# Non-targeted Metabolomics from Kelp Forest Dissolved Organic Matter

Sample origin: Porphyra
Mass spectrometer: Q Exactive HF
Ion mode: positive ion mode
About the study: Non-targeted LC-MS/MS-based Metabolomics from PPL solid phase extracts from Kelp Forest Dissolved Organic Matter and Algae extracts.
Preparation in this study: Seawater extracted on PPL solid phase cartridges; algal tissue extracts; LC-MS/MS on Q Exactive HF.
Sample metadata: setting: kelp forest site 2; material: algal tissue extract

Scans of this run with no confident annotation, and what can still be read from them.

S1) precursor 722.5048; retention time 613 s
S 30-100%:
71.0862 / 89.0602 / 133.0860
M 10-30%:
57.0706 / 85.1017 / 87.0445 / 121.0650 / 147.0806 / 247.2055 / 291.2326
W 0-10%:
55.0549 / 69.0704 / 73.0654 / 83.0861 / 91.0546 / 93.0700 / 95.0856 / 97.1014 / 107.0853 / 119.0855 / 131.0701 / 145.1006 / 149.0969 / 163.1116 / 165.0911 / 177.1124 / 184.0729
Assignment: [M+NH4]+ of C37H68O12; a weak lead is CCCCCCCCCc1ccc(OCCOCCOCCOCCOCCOCCOCCOCCOCCOCCOCCO)cc1 or something close to it. Class: Phenol ethers. Confidence 0.52.
Possible structures for C37H68O12 [M+NH4]+ (probability): CCCCCCCCCc1ccc(OCCOCCOCCOCCOCCOCCOCCOCCOCCOCCOCCO)cc1: 37%; CCCCCCC(C)(C)c1ccc(OCCOCCOCCOCCOCCOCCOCCOCCOCCOCCOCCO)cc1: 11%; CCC(C)CCC(CC)c1ccc(OCCOCCOCCOCCOCCOCCOCCOCCOCCOCCOCCO)cc1: 6%; none of these: 46%
Peaks: 291.2326 C19H31O2+; 247.2055 C17H27O+; 177.1124 C8H17O4+; 165.0911 C10H13O2+; 149.0969 C10H13O+; 147.0806 C10H11O+; 133.0860 C6H13O3+; 131.0701 C6H11O3+; 121.0650 C8H9O+; 97.1014 C7H13+; 91.0546 C7H7+; 89.0602 C4H9O2+; 87.0445 C4H7O2+; 85.1017 C6H13+; 83.0861 C6H11+; 71.0862 C5H11+; 69.0704 C5H9+; 57.0706 C4H9+; 55.0549 C4H7+

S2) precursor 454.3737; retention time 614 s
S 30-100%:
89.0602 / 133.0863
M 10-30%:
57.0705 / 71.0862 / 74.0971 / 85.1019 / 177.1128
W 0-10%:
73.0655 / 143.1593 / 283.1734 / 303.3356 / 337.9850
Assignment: [M+NH4]+ of C23H48O7; a weak lead is CCCCCCCCCCCOCCOCCOCCOCCOCCOCCO or something close to it. Class: Organooxygen compounds. Confidence 0.66.
Possible structures for C23H48O7 [M+NH4]+ (probability): CCCCCCCCCCCOCCOCCOCCOCCOCCOCCO: 66%; none of these: 34%
Peaks: 177.1128 C8H17O4+; 133.0863 C6H13O3+; 89.0602 C4H9O2+; 85.1019 C6H13+; 73.0655 C4H9O+; 71.0862 C5H11+; 57.0705 C4H9+

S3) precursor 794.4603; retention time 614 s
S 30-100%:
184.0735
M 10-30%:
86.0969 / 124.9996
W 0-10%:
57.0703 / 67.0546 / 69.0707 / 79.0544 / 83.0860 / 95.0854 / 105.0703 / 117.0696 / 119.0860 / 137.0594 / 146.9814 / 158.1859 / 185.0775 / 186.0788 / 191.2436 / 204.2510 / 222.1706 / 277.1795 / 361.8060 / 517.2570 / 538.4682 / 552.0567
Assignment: A weak lead: PS 36:7;O, C42H68NO11P, [M+H]+. Confidence 0.56.
Peaks: 222.1706 C10H24NO4+; 184.0735 C5H15NO4P+; 137.0594 C8H9O2+; 124.9996 C2H6O4P+; 95.0854 C7H11+; 86.0969 C5H12N+

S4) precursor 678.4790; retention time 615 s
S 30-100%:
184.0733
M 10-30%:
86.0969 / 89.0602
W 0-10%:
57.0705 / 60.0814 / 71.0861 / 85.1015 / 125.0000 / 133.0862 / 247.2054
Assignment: Small ions: 133.0862 C6H13O3+, 89.0602 C4H9O2+, 86.0969 C5H12N+. Formula: undetermined. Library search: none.

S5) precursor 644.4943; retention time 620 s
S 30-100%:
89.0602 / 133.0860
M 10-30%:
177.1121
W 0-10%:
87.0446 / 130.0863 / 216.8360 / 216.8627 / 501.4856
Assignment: Ion C32H70NO11+, likely [M+NH4]+ of C32H66O11; structure open. Confidence 0.87.
Possible structures for C32H66O11 [M+NH4]+ (probability): CCCCCCCCCCCCOCCOCCOCCOCCOCCOCCOCCOCCOCCOCCO: 37%; CC(C)CC(C)CC(CC(C)C)OCCOCCOCCOCCOCCOCCOCCOCCOCCOCCO: 6%; CCCCCCCCCCC(C)OCCOCCOCCOCCOCCOCCOCCOCCOCCOCCO (in silico): 4%; none of these: 53%
Peaks: 177.1121 C8H17O4+; 133.0860 C6H13O3+; 89.0602 C4H9O2+; 87.0446 C4H7O2+

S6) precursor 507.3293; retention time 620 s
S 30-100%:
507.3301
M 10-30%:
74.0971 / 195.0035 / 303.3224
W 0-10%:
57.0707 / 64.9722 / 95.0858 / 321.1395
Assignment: Composition C27H48NaO7+; not identified further. Another ion of the same compound would help confirm this.

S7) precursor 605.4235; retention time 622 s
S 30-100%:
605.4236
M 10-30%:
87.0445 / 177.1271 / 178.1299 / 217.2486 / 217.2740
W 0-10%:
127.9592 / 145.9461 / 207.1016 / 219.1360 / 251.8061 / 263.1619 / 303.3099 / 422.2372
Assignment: Composition C30H62NaO10+; not identified further. Another ion of the same compound would help confirm this.

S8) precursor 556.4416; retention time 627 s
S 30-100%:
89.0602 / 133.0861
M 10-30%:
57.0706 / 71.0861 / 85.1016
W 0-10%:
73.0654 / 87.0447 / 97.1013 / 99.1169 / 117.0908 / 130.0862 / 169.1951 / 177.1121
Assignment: [M+NH4]+ of C28H58O9; probably Octaethylene glycol monododecyl ether, CCCCCCCCCCCCOCCOCCOCCOCCOCCOCCOCCOCCO or a near isomer. Confidence 0.74.
Possible structures for C28H58O9 [M+NH4]+ (probability): Octaethylene glycol monododecyl ether, CCCCCCCCCCCCOCCOCCOCCOCCOCCOCCOCCOCCO: 74%; none of these: 26%
Peaks: 177.1121 C8H17O4+; 133.0861 C6H13O3+; 89.0602 C4H9O2+; 87.0447 C4H7O2+; 85.1016 C6H13+; 73.0654 C4H9O+; 71.0861 C5H11+; 57.0706 C4H9+

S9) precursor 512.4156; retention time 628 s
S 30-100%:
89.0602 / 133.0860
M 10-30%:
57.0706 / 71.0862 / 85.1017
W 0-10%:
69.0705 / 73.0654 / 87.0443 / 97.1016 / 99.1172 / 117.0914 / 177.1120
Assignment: [M+NH4]+ of C26H54O8; a weak lead is Dodecylheptaglycol, CCCCCCCCCCCCOCCOCCOCCOCCOCCOCCOCCO or something close to it. Confidence 0.54.
Possible structures for C26H54O8 [M+NH4]+ (probability): Dodecylheptaglycol, CCCCCCCCCCCCOCCOCCOCCOCCOCCOCCOCCO: 54%; none of these: 46%
Peaks: 177.1120 C8H17O4+; 133.0860 C6H13O3+; 89.0602 C4H9O2+; 87.0443 C4H7O2+; 85.1017 C6H13+; 73.0654 C4H9O+; 71.0862 C5H11+; 57.0706 C4H9+

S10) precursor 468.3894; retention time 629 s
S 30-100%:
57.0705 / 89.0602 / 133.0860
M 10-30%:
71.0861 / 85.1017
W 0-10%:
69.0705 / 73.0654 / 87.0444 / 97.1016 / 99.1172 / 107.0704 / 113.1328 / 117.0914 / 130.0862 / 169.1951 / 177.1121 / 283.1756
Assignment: [M+NH4]+ of C24H50O7; a weak lead is Hexaethylene glycol monododecyl ether, CCCCCCCCCCCCOCCOCCOCCOCCOCCOCCO or something close to it. Class: Organooxygen compounds. Confidence 0.57.
Possible structures for C24H50O7 [M+NH4]+ (probability): Hexaethylene glycol monododecyl ether, CCCCCCCCCCCCOCCOCCOCCOCCOCCOCCO: 57%; none of these: 43%
Peaks: 85.1017 C6H13+; 73.0654 C4H9O+; 71.0861 C5H11+; 57.0705 C4H9+

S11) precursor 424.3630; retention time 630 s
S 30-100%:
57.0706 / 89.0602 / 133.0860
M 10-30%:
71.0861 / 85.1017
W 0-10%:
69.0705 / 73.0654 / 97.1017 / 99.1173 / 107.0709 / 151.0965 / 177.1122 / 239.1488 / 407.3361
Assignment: [M+NH4]+ of C22H46O6; a weak lead is Laureth-5, CCCCCCCCCCCCOCCOCCOCCOCCOCCO or something close to it. Class: Organooxygen compounds. Confidence 0.69.
Possible structures for C22H46O6 [M+NH4]+ (probability): Laureth-5, CCCCCCCCCCCCOCCOCCOCCOCCOCCO: 69%; CCCCCC(C)CCCCCOCCOCCOCCOCCOCCO: 7%; CCCCCCCCC(C)CCOCCOCCOCCOCCOCCO: 6%; CCCCCCC(C)CCCCOCCOCCOCCOCCOCCO: 3%; none of these: 15%
Peaks: 239.1488 C10H23O6+; 85.1017 C6H13+; 73.0654 C4H9O+; 71.0861 C5H11+; 57.0706 C4H9+

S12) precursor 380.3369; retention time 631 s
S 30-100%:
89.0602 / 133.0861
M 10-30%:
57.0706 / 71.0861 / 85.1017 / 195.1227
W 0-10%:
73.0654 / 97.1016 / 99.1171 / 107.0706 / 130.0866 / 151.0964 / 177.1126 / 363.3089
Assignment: [M+NH4]+ of C20H42O5; probably 3,6,9,12-Tetraoxatetracosan-1-ol, CCCCCCCCCCCCOCCOCCOCCOCCO or a near isomer. Class: Organooxygen compounds. Confidence 0.81.
Possible structures for C20H42O5 [M+NH4]+ (probability): 3,6,9,12-Tetraoxatetracosan-1-ol, CCCCCCCCCCCCOCCOCCOCCOCCO: 81%; 2-[2-[2-[2-(5-methylundecoxy)ethoxy]ethoxy]ethoxy]ethanol, CCCCCCC(C)CCCCOCCOCCOCCOCCO: 5%; none of these: 14%
Peaks: 195.1227 C8H19O5+; 107.0706 C4H11O3+; 85.1017 C6H13+; 71.0861 C5H11+; 57.0706 C4H9+

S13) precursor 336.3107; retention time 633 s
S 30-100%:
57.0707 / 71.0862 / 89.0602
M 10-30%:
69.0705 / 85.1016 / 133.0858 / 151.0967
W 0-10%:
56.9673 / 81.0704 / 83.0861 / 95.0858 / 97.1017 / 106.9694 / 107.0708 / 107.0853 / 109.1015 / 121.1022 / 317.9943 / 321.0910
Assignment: [M+NH4]+ of C18H38O4; probably Triethylene Glycol Monododecyl Ether, CCCCCCCCCCCCOCCOCCOCCO or a near isomer. Class: Organooxygen compounds. Confidence 0.77.
Possible structures for C18H38O4 [M+NH4]+ (probability): Triethylene Glycol Monododecyl Ether, CCCCCCCCCCCCOCCOCCOCCO: 77%; 2-[2-[2-(10-methylundecoxy)ethoxy]ethoxy]ethanol, CC(C)CCCCCCCCCOCCOCCOCCO: 3%; none of these: 20%
Peaks: 151.0967 C6H15O4+; 121.1022 C9H13+; 109.1015 C8H13+; 107.0853 C8H11+; 107.0708 C4H11O3+; 97.1017 C7H13+; 95.0858 C7H11+; 85.1016 C6H13+; 83.0861 C6H11+; 81.0704 C6H9+; 71.0862 C5H11+; 69.0705 C5H9+; 57.0707 C4H9+

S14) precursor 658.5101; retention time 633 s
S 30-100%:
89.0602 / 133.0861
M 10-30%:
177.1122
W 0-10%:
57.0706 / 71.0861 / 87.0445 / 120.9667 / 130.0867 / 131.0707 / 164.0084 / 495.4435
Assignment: Ion C33H72NO11+, likely [M+NH4]+ of C33H68O11; structure open. Confidence 0.77.
Possible structures for C33H68O11 [M+NH4]+ (probability): C13-Alcohol-10-ethoxylate, CCCCCCCCCCCCCOCCOCCOCCOCCOCCOCCOCCOCCOCCOCCO: 23%; CCCCCCCCCCCC(C)OCCOCCOCCOCCOCCOCCOCCOCCOCCOCCO: 20%; CC(C)CCCCCCCCCCOCCOCCOCCOCCOCCOCCOCCOCCOCCOCCO: 5%; none of these: 52%
Peaks: 177.1122 C8H17O4+; 133.0861 C6H13O3+; 89.0602 C4H9O2+; 87.0445 C4H7O2+

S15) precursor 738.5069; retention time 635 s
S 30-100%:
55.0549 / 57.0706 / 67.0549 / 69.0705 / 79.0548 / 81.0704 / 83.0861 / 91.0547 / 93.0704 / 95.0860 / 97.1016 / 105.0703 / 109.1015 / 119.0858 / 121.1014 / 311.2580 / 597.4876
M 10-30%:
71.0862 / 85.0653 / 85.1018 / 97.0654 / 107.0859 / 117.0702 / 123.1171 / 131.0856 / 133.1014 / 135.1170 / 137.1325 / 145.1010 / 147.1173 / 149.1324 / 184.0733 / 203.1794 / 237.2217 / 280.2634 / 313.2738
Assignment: Composition C41H73NO8P+; not identified further. Class: Glycerophospholipids. Confidence 1.00.
Peaks: 313.2738 C19H37O3+; 280.2634 C18H34NO+; 237.2217 C16H29O+; 203.1794 C15H23+; 184.0733 C5H15NO4P+; 149.1324 C11H17+; 147.1173 C11H15+; 145.1010 C11H13+; 137.1325 C10H17+; 135.1170 C10H15+; 133.1014 C10H13+; 131.0856 C10H11+; 123.1171 C9H15+; 121.1014 C9H13+; 119.0858 C9H11+; 117.0702 C9H9+; 109.1015 C8H13+; 107.0859 C8H11+; 105.0703 C8H9+; 97.1016 C7H13+; 97.0654 C6H9O+; 95.0860 C7H11+; 93.0704 C7H9+; 91.0547 C7H7+; 85.1018 C6H13+; 85.0653 C5H9O+; 83.0861 C6H11+; 81.0704 C6H9+; 79.0548 C6H7+; 71.0862 C5H11+; 69.0705 C5H9+; 67.0549 C5H7+; 57.0706 C4H9+; 55.0549 C4H7+
